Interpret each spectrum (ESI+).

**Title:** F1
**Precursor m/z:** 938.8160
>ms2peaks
[97.1007, 25]
[123.1171, 23]
[137.1333, 27]
[147.1173, 21]
[149.1320, 77]
[151.1487, 55] [C11H19+]
[159.1151, 24]
[161.1333, 23]
[165.1279, 57] [C11H17O+]
[173.1325, 21]
[179.1428, 20]
[191.1445, 37]
[207.1385, 26]
[207.2114, 105] [C15H27+]
[209.1530, 80]
[221.2267, 39]
[407.3665, 47] [C30H47+]
[425.3776, 445] [C30H49O+]
[426.3815, 82]
[443.3891, 1000] [C30H51O2+]
[444.3908, 203]
[461.4001, 247] [C30H53O3+]
[462.4026, 50]
Interpretation: Ion formula probably C60H108NO6+. Retention 718 s.

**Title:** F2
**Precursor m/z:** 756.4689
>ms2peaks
[95.0862, 57] [C7H11+]
[123.1203, 63]
[137.1348, 99]
[151.1152, 21]
[151.1497, 42] [C11H19+]
[161.1309, 26]
[167.1052, 23]
[267.1570, 32]
[291.1802, 28]
[327.1975, 40]
[345.2072, 23]
[397.2023, 38]
[411.2135, 21]
[507.2320, 29]
[519.2377, 468]
[519.3192, 22]
[520.2485, 96]
[533.2529, 248]
[534.2524, 47]
[551.2639, 167]
[552.2664, 42]
[625.3542, 35]
[639.3734, 63] [C41H51O6+]
[641.3761, 24]
[657.3779, 917] [C41H53O7+ (C2H13NO3 lost)]
[658.3812, 214]
[658.4372, 38]
[661.4057, 25]
[671.3936, 222] [C42H55O7+ (CH11NO3 lost)]
[672.3942, 71]
[689.4054, 1000] [C42H57O8+ (CH9NO2 lost)]
[689.5011, 37]
[690.4118, 223] [C42H58O8+•]
[721.4362, 358] [C43H61O9+ (H2O + NH3 lost)]
[722.4363, 98]
[756.4741, 123] [C43H66NO10+ precursor]
Interpretation: Ion formula probably C43H66NO10+. Retention 719 s.

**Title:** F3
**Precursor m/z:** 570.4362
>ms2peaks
[83.0853, 98] [C6H11+]
[93.0699, 657] [C7H9+]
[95.0465, 119]
[95.0852, 552] [C7H11+]
[97.0654, 107] [C6H9O+]
[109.1012, 195] [C8H13+]
[111.0804, 309] [C7H11O+]
[113.0970, 87] [C7H13O+]
[121.0650, 839] [C8H9O+]
[121.1011, 111]
[123.0805, 555] [C8H11O+]
[135.1166, 119]
[137.0598, 285] [C8H9O2+]
[139.0755, 1000] [C8H11O2+]
[141.0894, 99]
[149.1335, 127]
[155.0695, 96]
[157.0880, 87]
[301.2883, 107] [C22H37+]
[303.3044, 133] [C22H39+]
[317.2828, 104]
[318.2836, 169]
[319.2981, 378]
[363.2874, 144]
[363.3250, 90] [C24H43O2+]
[378.3081, 93]
[379.3179, 128]
[395.2923, 91]
[413.3065, 117]
[413.3834, 105]
[441.3743, 282] [C30H49O2+]
[459.3846, 771] [C30H51O3+]
[460.3879, 108]
[501.3917, 86]
[519.4067, 245]
[535.3870, 88]
Interpretation: Ion formula probably C32H60NO7+. Retention 723 s.

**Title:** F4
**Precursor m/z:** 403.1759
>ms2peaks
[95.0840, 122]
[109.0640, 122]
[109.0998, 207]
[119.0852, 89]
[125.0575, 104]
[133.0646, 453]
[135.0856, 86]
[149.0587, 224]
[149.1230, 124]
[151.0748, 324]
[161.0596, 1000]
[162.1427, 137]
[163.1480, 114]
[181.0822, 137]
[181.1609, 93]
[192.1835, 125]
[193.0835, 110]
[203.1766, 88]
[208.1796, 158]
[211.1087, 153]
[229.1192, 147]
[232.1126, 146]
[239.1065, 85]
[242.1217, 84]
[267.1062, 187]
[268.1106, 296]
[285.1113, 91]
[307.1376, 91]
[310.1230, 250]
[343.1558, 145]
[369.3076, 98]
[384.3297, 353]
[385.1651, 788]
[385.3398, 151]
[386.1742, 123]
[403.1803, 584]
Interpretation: Mass differences fit H2O to 385.1651, C2H4O2 to 343.1558. Retention 727 s.

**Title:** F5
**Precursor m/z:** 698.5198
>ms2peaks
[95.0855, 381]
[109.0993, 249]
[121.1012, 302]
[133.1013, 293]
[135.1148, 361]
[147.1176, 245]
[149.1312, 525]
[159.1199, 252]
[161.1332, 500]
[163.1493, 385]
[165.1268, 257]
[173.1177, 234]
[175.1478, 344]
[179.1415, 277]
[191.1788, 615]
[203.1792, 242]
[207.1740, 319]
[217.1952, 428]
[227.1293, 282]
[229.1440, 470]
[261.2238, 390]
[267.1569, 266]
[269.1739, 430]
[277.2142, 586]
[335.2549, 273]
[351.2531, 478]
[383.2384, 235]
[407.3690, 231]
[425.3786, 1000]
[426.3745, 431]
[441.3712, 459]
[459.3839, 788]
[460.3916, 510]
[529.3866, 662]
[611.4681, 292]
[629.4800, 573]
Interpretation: By mass alone: 95.0855 C7H11+. Retention 728 s.

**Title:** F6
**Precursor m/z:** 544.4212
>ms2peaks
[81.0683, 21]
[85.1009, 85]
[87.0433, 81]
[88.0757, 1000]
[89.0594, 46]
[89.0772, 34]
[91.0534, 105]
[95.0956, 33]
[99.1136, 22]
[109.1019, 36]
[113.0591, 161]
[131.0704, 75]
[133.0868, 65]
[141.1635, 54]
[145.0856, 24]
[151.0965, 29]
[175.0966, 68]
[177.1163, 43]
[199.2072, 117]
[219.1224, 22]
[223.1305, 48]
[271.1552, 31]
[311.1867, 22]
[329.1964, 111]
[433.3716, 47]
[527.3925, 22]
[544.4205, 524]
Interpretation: Candidate ion formulas, none certain: C30H58NO7+ 0.80. If C30H58NO7+: assigned ions: 433.3716 C28H49O3+, 329.1964 C17H29O6+, 199.2072 C13H27O+, 175.0966 C8H15O4+, 141.1635 C10H21+, 131.0704 C6H11O3+, 113.0591 C6H9O2+, 85.1009 C6H13+. Retention 724 s.

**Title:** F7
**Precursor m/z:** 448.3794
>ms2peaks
[95.0835, 26]
[123.0805, 53] [C8H11O+]
[137.1295, 20]
[247.2065, 34]
[385.3505, 25]
[395.3261, 40]
[412.3562, 25]
[413.3398, 90]
[429.3380, 21]
[430.3687, 1000] [C28H48NO2+ (H2O lost)]
[430.4468, 21]
[431.3719, 205]
[448.3803, 427] [C28H50NO3+ precursor]
Interpretation: Composition C28H50NO3+; not identified further. This scan alone may not settle the call. Retention 726 s.

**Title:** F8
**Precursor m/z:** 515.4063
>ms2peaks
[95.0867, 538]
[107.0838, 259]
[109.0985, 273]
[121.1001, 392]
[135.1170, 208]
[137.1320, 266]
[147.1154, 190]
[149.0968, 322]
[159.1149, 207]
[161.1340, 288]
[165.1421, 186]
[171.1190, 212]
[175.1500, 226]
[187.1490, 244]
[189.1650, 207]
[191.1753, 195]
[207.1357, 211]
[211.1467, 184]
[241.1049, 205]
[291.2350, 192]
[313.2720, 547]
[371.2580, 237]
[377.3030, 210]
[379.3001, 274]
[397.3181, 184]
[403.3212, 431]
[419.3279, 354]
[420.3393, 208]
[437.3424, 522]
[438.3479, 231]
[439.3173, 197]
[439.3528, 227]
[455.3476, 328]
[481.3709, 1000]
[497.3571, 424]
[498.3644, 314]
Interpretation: By mass alone: 95.0867 C7H11+. Retention 722 s.

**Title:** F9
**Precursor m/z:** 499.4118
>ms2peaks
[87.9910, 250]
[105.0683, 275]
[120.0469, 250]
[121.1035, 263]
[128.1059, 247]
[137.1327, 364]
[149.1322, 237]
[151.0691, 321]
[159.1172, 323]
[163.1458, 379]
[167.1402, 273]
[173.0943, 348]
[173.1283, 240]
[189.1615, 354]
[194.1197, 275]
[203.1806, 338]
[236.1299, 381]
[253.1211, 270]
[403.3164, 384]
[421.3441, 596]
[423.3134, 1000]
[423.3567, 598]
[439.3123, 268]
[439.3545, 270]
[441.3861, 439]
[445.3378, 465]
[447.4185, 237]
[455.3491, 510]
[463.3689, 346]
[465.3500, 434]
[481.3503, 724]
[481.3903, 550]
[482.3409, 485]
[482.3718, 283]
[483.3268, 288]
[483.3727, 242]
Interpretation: By mass alone: 137.1327 C10H17+. Retention 718 s.

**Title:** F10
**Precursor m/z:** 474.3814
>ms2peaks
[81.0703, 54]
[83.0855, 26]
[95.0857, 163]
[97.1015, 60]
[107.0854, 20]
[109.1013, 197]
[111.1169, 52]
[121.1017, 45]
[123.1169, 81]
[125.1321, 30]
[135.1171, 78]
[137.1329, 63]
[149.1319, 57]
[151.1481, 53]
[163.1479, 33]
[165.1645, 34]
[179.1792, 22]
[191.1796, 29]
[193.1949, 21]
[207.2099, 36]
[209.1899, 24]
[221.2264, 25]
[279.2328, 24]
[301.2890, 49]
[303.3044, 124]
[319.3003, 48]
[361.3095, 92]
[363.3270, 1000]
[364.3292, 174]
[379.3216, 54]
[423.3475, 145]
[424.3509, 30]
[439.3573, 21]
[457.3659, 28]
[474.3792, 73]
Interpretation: By mass alone: 151.1481 C11H19+, 137.1329 C10H17+, 111.1169 C8H15+, 109.1013 C8H13+, 97.1015 C7H13+, 95.0857 C7H11+, 81.0703 C6H9+. Retention 718 s.

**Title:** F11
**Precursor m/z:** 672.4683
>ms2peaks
[81.0698, 91] [C6H9+]
[83.0854, 70] [C6H11+]
[95.0865, 288] [C7H11+]
[107.0853, 114] [C8H11+]
[109.1002, 194]
[119.0844, 117]
[121.1030, 147]
[123.0804, 718] [C8H11O+]
[123.1169, 88]
[133.0996, 83]
[135.1160, 103]
[137.1348, 150]
[141.0914, 262] [C8H13O2+]
[145.1017, 76] [C11H13+]
[149.1001, 152]
[151.1105, 262]
[159.1185, 85]
[161.0947, 76]
[165.0880, 179]
[173.1334, 77] [C13H17+]
[177.0919, 93] [C11H13O2+]
[179.1063, 119] [C11H15O2+]
[183.1013, 1000] [C10H15O3+]
[189.1268, 86]
[313.2780, 133] [C22H35N+•]
[437.2693, 70]
[443.3827, 280]
[461.3967, 90]
[463.3157, 145]
[481.3354, 172]
[497.3223, 110]
[497.3312, 103] [C24H49O10+]
[515.3345, 146]
[619.4443, 200] [C33H63O10+ (C3H3N lost)]
[637.4303, 829] [C36H61O9+ (H2O + NH3 lost)]
[638.4351, 173]
Interpretation: Ion formula probably C36H66NO10+. Retention 728 s.

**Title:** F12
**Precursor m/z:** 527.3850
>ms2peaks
[81.0702, 56] [C6H9+]
[95.0845, 206]
[97.1034, 51]
[99.0770, 43]
[107.0859, 46] [C8H11+]
[109.1011, 170] [C8H13+]
[111.1212, 42]
[123.0799, 122] [C8H11O+]
[123.1161, 54]
[125.0960, 42] [C8H13O+]
[133.1009, 46]
[137.1350, 51]
[139.0784, 55]
[147.1125, 35]
[149.1396, 54]
[151.1135, 111]
[151.1469, 61]
[157.0888, 49]
[207.2112, 41] [C15H27+]
[250.1097, 40] [C13H16NO4+]
[268.1176, 94]
[279.2689, 40] [C19H35O+]
[303.3041, 77] [C22H39+]
[319.2978, 35]
[321.3157, 246] [C22H41O+]
[335.2873, 37]
[345.2389, 43]
[441.3706, 77]
[451.3218, 312] [C30H43O3+ (C2H8N2O lost)]
[459.3829, 73] [C30H51O3+ (C2N2O lost)]
[469.3302, 1000] [C30H45O4+ (C2H6N2 lost)]
[469.3858, 72]
[470.3307, 172]
[477.3895, 41]
[493.3536, 58]
[511.3444, 328]
Interpretation: Ion formula probably C32H51N2O4+. Another ion of the same compound would help confirm this. Retention 721 s.

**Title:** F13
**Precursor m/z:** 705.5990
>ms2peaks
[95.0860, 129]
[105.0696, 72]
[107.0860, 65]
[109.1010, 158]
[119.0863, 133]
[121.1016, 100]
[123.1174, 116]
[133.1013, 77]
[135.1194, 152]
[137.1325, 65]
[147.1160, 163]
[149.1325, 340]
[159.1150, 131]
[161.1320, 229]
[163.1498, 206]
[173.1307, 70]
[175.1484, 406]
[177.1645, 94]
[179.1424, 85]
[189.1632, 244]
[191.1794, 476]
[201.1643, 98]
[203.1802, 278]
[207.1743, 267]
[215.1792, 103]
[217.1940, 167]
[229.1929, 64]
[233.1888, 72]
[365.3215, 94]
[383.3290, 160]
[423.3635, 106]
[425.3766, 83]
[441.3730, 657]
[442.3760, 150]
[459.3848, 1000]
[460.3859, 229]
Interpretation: By mass alone: 137.1325 C10H17+, 119.0863 C9H11+, 109.1010 C8H13+, 107.0860 C8H11+, 105.0696 C8H9+, 95.0860 C7H11+. Retention 726 s.

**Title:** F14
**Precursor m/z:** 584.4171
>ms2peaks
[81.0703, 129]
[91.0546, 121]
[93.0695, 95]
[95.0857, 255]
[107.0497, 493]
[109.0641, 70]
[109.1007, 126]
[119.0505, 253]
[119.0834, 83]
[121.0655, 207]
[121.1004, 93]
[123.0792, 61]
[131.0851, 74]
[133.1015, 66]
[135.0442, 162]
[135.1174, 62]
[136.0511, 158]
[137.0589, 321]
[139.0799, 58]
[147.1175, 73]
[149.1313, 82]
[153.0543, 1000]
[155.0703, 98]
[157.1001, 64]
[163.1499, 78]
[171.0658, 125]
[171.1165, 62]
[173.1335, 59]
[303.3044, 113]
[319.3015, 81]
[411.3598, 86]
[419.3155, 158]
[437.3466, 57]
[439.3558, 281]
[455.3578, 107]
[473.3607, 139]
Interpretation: By mass alone: 173.1335 C13H17+, 95.0857 C7H11+, 93.0695 C7H9+, 91.0546 C7H7+, 81.0703 C6H9+. Retention 721 s.

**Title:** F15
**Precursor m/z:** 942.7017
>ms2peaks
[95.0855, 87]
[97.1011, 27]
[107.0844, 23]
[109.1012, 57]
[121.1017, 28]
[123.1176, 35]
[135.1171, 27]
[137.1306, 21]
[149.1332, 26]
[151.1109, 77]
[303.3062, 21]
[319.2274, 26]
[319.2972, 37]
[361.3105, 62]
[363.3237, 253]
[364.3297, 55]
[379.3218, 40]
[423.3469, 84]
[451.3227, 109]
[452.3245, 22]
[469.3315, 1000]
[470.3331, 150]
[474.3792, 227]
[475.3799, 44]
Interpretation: By mass alone: 109.1012 C8H13+, 95.0855 C7H11+. Retention 722 s.

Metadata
Source given for the study: eudicotyledons
Acquired on: Maxis II q-TOF
Preparation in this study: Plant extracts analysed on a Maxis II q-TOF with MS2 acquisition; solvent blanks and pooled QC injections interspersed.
Dataset: Various plant parts
